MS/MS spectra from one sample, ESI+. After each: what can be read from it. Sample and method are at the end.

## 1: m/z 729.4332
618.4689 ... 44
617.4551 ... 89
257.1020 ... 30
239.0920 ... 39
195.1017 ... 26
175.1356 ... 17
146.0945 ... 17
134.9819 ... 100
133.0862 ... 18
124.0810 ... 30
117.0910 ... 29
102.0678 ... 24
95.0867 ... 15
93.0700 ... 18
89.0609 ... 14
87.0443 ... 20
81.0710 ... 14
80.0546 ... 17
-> Small ions: 133.0862 C6H13O3+, 117.0910 C6H13O2+, 93.0700 C7H9+, 87.0443 C4H7O2+. Possible markers: 133.0862 (polyethylene glycol unit). Observed at 389 s.

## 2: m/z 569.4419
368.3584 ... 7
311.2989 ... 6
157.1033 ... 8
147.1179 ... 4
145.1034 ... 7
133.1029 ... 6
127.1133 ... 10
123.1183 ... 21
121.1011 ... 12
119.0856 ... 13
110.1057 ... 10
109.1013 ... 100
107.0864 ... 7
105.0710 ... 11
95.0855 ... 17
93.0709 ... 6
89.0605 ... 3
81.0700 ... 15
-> Small ions: 121.1011 C9H13+, 119.0856 C9H11+, 109.1013 C8H13+, 107.0864 C8H11+, 95.0855 C7H11+, 81.0700 C6H9+. Observed at 391 s.

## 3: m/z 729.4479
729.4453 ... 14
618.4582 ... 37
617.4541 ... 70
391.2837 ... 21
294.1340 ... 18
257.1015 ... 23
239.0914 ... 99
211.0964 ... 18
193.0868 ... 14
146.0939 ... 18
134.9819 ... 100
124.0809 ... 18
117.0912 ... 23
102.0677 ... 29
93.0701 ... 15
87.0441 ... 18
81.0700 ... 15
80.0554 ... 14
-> Small ions: 117.0912 C6H13O2+, 93.0701 C7H9+, 87.0441 C4H7O2+, 81.0700 C6H9+. Observed at 395 s.

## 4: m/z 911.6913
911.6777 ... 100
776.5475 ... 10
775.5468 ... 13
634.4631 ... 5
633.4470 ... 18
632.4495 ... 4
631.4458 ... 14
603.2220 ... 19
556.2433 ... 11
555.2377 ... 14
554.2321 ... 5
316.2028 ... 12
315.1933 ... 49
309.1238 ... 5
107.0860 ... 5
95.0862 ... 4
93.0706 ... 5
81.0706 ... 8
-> Small ions: 107.0860 C8H11+, 95.0862 C7H11+, 93.0706 C7H9+, 81.0706 C6H9+. Observed at 405 s.

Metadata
Species: Zea mays with Bacillus subtilis
Instrument: Q-Exactive
Preparation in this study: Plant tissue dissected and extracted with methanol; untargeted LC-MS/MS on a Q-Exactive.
Extract: methanol
Material: corn plant tissue
Treatment: Bacillus subtilis inoculation
Study: Corn-Bacillus Interaction V
Tags: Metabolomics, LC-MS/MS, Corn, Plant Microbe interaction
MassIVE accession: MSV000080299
